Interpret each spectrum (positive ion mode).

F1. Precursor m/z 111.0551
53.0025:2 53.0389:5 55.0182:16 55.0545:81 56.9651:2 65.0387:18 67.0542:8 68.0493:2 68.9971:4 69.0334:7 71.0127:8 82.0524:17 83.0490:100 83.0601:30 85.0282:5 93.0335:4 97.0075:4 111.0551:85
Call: The ion is C5H7N2O+. RT = 2.1 min.
Peak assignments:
- 111.0551: C5H7N2O+ precursor
- 83.0601: C4H7N2+ loss of CO
- 69.0334: C4H5O+ loss of CH2N2
- 55.0545: C4H7+ loss of CN2O
- 55.0182: C3H3O+ loss of C2H4N2
- 53.0389: C4H5+ loss of CH2N2O

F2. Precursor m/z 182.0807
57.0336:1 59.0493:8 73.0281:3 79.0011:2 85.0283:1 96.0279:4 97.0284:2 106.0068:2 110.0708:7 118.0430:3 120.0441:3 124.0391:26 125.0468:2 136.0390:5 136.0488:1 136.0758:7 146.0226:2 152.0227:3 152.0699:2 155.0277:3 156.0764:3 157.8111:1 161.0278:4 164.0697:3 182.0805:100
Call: Likely formula C9H11NO3 ([M+H]+, ion C9H12NO3+). RT = 2.3 min.
Peak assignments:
- 182.0805: C9H12NO3+ precursor
- 164.0697: C9H10NO2+ loss of H2O
- 152.0699: C8H10NO2+ loss of CH2O
- 136.0758: C8H10NO+ loss of CH2O2
- 136.0390: C7H6NO2+ loss of C2H6O
- 124.0391: C6H6NO2+ loss of C3H6O
- 120.0441: C7H6NO+ loss of C2H6O2
- 85.0283: C4H5O2+ loss of C5H7NO
- 73.0281: C3H5O2+ loss of C6H7NO
- 59.0493: C3H7O+ loss of C6H5NO2
- 57.0336: C3H5O+ loss of C6H7NO2

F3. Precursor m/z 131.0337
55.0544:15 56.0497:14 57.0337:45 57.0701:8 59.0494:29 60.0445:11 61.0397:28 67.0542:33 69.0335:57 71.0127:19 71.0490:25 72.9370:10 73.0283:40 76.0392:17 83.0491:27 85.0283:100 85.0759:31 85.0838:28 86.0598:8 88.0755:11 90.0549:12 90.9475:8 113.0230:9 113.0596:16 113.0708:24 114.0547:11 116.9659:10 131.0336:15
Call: Likely formula C5H6O4 ([M+H]+, ion C5H7O4+). RT = 2.1 min.
Peak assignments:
- 131.0336: C5H7O4+ precursor
- 113.0230: C5H5O3+ loss of H2O
- 85.0283: C4H5O2+ loss of CH2O2
- 73.0283: C3H5O2+ loss of C2H2O2
- 71.0127: C3H3O2+ loss of C2H4O2
- 69.0335: C4H5O+ loss of CH2O3
- 59.0494: C3H7O+ loss of C2O3
- 57.0337: C3H5O+ loss of C2H2O3

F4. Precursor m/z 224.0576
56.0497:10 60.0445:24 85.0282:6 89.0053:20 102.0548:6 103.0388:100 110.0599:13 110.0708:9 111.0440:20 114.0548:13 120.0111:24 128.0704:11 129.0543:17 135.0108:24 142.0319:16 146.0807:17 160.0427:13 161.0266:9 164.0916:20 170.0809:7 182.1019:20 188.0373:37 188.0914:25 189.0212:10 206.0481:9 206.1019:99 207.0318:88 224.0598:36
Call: Losses from the precursor: NH3 to 207.0318, 2 H2O to 188.0373, CH2O2 + H2O to 160.0427. By mass alone: 164.0916 C6H14NO4+, 146.0807 C6H12NO3+, 129.0543 C6H9O3+, 128.0704 C6H10NO2+, 114.0548 C5H8NO2+, 110.0708 C5H8N3+, 110.0599 C6H8NO+, 103.0388 C4H7O3+, 102.0548 C4H8NO2+, 85.0282 C4H5O2+, 60.0445 C2H6NO+, 56.0497 C3H6N+. RT = 2.2 min

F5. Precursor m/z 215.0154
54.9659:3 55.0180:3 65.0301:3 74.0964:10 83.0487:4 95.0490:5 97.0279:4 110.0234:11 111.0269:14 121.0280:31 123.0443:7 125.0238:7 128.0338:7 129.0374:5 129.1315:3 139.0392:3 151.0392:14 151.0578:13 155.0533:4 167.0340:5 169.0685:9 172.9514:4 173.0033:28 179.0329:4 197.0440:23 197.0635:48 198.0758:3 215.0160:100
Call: By mass alone: 110.0234 C5H4NO2+, 55.0180 C3H3O+. RT = 2.0 min

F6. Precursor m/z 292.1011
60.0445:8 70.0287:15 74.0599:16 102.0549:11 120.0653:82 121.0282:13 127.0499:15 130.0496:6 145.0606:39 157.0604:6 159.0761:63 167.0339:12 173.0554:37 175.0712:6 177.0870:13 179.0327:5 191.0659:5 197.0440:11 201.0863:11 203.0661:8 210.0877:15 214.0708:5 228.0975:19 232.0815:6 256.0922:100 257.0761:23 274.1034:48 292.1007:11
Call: Tentative composition C11H18NO8+. This scan alone may not settle the call. Some main peaks are unassigned, so the spectrum may be mixed. RT = 2.1 min

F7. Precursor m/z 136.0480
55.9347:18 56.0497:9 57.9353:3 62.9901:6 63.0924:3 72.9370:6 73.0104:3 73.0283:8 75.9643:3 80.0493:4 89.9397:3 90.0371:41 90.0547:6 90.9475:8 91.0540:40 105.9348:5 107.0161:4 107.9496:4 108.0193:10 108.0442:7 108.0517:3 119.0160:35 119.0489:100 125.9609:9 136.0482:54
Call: The ion is C4H7N3NaO+. Another ion of the same compound would help confirm this. RT = 2.0 min

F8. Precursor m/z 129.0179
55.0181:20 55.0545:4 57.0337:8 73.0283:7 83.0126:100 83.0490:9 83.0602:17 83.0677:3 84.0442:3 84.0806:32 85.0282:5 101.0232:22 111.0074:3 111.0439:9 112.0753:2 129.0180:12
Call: Losses from the precursor: CO to 101.0232, CH2O2 to 83.0126, C2H2O3 to 55.0181. By mass alone: 101.0232 C4H5O3+, 85.0282 C4H5O2+, 83.0126 C4H3O2+, 73.0283 C3H5O2+, 57.0337 C3H5O+, 55.0181 C3H3O+. RT = 2.3 min

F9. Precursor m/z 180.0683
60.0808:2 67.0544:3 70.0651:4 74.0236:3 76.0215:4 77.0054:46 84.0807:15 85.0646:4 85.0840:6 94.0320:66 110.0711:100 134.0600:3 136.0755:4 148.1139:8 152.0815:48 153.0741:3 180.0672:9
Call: Tentative composition C6H14NO3S+. The call may need more than this one scan. RT = 2.3 min

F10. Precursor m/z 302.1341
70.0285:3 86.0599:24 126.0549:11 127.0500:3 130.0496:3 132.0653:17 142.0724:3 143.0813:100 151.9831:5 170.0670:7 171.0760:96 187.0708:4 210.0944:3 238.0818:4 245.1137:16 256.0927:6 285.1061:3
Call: [M+H]+ of C12H19N3O6; probably NCC(=O)N1CC(O)CC1C(=O)N1CC(O)CC1C(=O)O or a near isomer. RT = 2.2 min.
Peak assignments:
- 256.0927: C10H14N3O5+ loss of C2H6O
- 245.1137: C10H17N2O5+ loss of C2H3NO
- 171.0760: C7H11N2O3+ loss of C5H9NO3
- 143.0813: C6H11N2O2+ loss of C6H9NO4
- 132.0653: C5H10NO3+ loss of C7H10N2O3
- 126.0549: C6H8NO2+ loss of C6H12N2O4
- 86.0599: C4H8NO+
Structure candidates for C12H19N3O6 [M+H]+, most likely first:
- NCC(=O)N1CC(O)CC1C(=O)N1CC(O)CC1C(=O)O, p=0.71
- NCC(=O)N1CC(O)CC1C(=O)N1CCC(O)C1C(=O)O, p=0.03
- none of these, p=0.26

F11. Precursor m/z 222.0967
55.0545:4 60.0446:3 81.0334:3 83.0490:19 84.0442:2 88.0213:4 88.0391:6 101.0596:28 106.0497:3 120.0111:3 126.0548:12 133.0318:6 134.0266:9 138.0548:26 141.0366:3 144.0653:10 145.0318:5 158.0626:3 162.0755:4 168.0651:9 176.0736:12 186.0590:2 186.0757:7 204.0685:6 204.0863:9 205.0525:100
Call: Likely formula C8H15NO6 ([M+H]+, ion C8H16NO6+). RT = 2.1 min

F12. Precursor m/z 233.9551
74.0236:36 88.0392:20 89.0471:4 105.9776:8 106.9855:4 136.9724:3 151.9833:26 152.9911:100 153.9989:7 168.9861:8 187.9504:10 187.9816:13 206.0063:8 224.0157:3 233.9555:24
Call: Likely formula C3H7NO5S3 ([M+H]+, ion C3H8NO5S3+). Class: Carboxylic acids and derivatives. RT = 2.0 min.
Peak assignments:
- 233.9555: C3H8NO5S3+ precursor
- 187.9504: C2H6NO3S3+ loss of CH2O2
- 153.9989: C3H8NO2S2+ loss of SO3
- 151.9833: C3H6NO2S2+ loss of H2O3S
- 88.0392: C3H6NO2+ loss of H2O3S3
- 74.0236: C2H4NO2+ loss of CH4O3S3

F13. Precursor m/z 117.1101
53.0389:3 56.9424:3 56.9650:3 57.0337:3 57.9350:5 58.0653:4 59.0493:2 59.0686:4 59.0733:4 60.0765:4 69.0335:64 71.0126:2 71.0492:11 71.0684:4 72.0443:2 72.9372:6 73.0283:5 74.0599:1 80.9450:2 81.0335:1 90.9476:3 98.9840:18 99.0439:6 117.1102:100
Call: Tentative composition C6H14NO+. The selected precursor is its M+1 isotope peak. RT = 2.1 min

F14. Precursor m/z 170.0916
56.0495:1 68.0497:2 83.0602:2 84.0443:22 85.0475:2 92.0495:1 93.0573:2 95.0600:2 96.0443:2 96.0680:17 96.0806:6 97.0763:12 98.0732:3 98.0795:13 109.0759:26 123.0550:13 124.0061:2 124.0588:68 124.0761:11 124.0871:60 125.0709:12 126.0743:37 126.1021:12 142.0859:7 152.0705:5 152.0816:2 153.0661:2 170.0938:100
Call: Losses from the precursor: CO2 to 126.1021, CH3NO to 125.0709, CH2O2 to 124.0871. By mass alone: 142.0859 C7H12NO2+, 126.1021 C6H12N3+, 125.0709 C6H9N2O+, 124.0871 C6H10N3+, 124.0761 C7H10NO+, 123.0550 C6H7N2O+, 109.0759 C6H9N2+, 97.0763 C5H9N2+, 96.0806 C6H10N+, 84.0443 C4H6NO+. RT = 2.0 min

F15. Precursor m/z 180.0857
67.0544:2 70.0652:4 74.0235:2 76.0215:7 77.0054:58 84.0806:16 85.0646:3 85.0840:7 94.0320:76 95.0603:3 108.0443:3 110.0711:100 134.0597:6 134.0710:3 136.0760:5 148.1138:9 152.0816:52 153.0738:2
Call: Tentative composition C6H14NO5+. This scan alone may not settle the call. Some main peaks are unassigned, so the spectrum may be mixed. RT = 2.2 min

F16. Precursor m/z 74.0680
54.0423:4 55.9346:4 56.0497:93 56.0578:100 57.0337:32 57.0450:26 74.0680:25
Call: The ion is C4H9O+. The selected precursor is its M+1 isotope peak. RT = 2.1 min

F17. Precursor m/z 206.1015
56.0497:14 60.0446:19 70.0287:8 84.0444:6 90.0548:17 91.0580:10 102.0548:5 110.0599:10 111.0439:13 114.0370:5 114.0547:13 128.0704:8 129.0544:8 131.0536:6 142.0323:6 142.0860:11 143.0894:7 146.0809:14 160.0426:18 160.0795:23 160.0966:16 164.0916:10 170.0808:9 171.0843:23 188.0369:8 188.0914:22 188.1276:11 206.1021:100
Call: The ion is C8H16NO5+. This scan alone may not settle the call. RT = 2.1 min.
Peak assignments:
- 206.1021: C8H16NO5+ precursor
- 188.0914: C8H14NO4+ loss of H2O
- 170.0808: C8H12NO3+ loss of 2 H2O
- 164.0916: C6H14NO4+ loss of C2H2O
- 160.0966: C7H14NO3+ loss of CH2O2
- 146.0809: C6H12NO3+ loss of C2H4O2
- 142.0860: C7H12NO2+ loss of CH2O2 + H2O
- 129.0544: C6H9O3+ loss of C2H7NO2
- 128.0704: C6H10NO2+ loss of C2H6O3
- 114.0547: C5H8NO2+ loss of C3H8O3
- 111.0439: C6H7O2+ loss of C2H9NO3
- 110.0599: C6H8NO+ loss of C2H8O4
- 102.0548: C4H8NO2+ loss of C4H8O3
- 90.0548: C3H8NO2+ loss of C5H8O3
- 84.0444: C4H6NO+ loss of C4H10O4
- 70.0287: C3H4NO+ loss of C5H12O4
- 60.0446: C2H6NO+ loss of C6H10O4
- 56.0497: C3H6N+ loss of C5H10O5
Structure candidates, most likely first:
- N-(1,3,4,5,6-pentahydroxyhexan-2-yl)acetamide, CC(=O)NC(CO)C(O)C(O)C(O)CO as [M+H-H2O]+, p=0.10
- 1-Deoxy-N-acetylglucosamine, CC(=O)NC1COC(CO)C(O)C1O as [M+H]+, p=0.08
- none of these, p=0.82

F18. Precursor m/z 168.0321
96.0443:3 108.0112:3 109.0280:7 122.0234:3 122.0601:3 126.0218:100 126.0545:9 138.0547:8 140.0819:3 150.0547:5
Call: [M+H]+ of C4H9NO4S; best candidate, uncertain: N-Acetyltaurine, CC(=O)NCCS(=O)(=O)O. Class: Organic sulfonic acids and derivatives. RT = 2.2 min.
Peak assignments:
- 126.0218: C2H8NO3S+ loss of C2H2O
Structure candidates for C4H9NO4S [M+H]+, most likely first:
- N-Acetyltaurine, CC(=O)NCCS(=O)(=O)O, p=0.70
- none of these, p=0.30

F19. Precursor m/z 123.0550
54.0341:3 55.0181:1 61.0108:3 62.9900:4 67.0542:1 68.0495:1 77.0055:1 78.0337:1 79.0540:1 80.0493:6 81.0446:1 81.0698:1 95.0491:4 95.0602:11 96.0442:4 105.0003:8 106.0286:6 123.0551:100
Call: Likely formula C6H6N2O ([M+H]+, ion C6H7N2O+). RT = 2.2 min.
Peak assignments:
- 123.0551: C6H7N2O+ precursor
- 106.0286: C6H4NO+ loss of NH3
- 96.0442: C5H6NO+ loss of HCN
- 95.0602: C5H7N2+ loss of CO
- 81.0446: C4H5N2+ loss of C2H2O
- 80.0493: C5H6N+ loss of HNCO
- 78.0337: C5H4N+ loss of CH3NO
- 68.0495: C4H6N+ loss of C2HNO
- 67.0542: C5H7+ loss of CN2O
- 55.0181: C3H3O+ loss of C3H4N2
- 54.0341: C3H4N+ loss of C3H3NO
Structure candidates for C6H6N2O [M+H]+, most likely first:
- 2-amino-4-iminocyclohexa-2,5-dien-1-one, N=C1C=CC(=O)C(N)=C1, p=0.10
- 3-amino-6-iminocyclohexa-2,4-dien-1-one, N=C1C=CC(N)=CC1=O, p=0.04
- Isonicotinamide, NC(=O)c1ccncc1, p=0.03
- none of these, p=0.83

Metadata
Sample origin: Homo sapiens
This injection: treatment: smokers; method: LC-MS/MS positive, data-dependent MS2 setting IE2; material: urine
Study: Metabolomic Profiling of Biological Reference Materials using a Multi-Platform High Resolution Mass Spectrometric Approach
Keywords: Metabolomics, Biofluid
